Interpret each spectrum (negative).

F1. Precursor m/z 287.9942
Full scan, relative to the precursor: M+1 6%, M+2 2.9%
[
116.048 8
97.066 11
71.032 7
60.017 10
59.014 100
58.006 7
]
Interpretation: Tentative formulas, best first: C6H11NO8PS- (76% of fragment height). RT 15.5 min. Energy setting: 30.

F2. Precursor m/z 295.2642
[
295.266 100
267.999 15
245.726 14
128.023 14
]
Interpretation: Ion formula C19H35O2-; adduct and structure open. May be an in-source fragment. The spectrum may be mixed. RT 15.5 min. Energy setting: 30.

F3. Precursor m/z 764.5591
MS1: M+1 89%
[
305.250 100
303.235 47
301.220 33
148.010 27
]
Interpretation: Best ion formula, uncertain: C44H79NO7P-. This scan alone may not settle the call. RT 15.5 min. Energy setting: 30.

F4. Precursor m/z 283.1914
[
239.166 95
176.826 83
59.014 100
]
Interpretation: Likely formula C16H28O4 ([M-H]-, ion C16H27O4-). The spectrum may be mixed. RT 15.5 min. Energy setting: 30.
Annotated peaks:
  239.166 C14H23O3- loss of C2H4O
  59.014 C2H3O2-

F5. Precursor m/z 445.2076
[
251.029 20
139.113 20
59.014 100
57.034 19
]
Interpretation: Best ion formula, uncertain: C21H33O10-. This scan alone may not settle the call. The spectrum may be mixed. RT 15.5 min. Energy setting: 30.
Annotated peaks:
  139.113 C9H15O-
  59.014 C2H3O2-
  57.034 C3H5O-

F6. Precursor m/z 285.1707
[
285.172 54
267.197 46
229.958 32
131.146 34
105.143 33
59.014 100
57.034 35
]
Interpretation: Best ion formula, uncertain: C15H25O5-. This scan alone may not settle the call. The spectrum may be mixed. RT 15.5 min. Energy setting: 30.

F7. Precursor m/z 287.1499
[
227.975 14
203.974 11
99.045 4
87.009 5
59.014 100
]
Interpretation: Best ion formula, uncertain: C14H23O6-. The spectrum may be mixed. RT 15.5 min. Energy setting: 30.
Annotated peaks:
  99.045 C5H7O2-
  87.009 C3H3O3-
  59.014 C2H3O2-

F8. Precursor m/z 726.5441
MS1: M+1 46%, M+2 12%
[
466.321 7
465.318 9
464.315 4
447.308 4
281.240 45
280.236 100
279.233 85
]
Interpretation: Ion formula C41H77NO7P-; adduct and structure open. Class: Glycerophospholipids. RT 15.5 min. Energy setting: 30.
Annotated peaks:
  464.315 C23H47NO6P-
  279.233 C18H31O2-

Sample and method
Organism: Caenorhabditis elegans
Instrument: Thermo Orbitrap ID-X Tribrid
Genotype: wild type
Time: day 1 adult
Material: whole worms (day 1 adults)
Method: negative mode lipidomics, C18
Medium: NGM plates with OP50, 51 mM NaCl
This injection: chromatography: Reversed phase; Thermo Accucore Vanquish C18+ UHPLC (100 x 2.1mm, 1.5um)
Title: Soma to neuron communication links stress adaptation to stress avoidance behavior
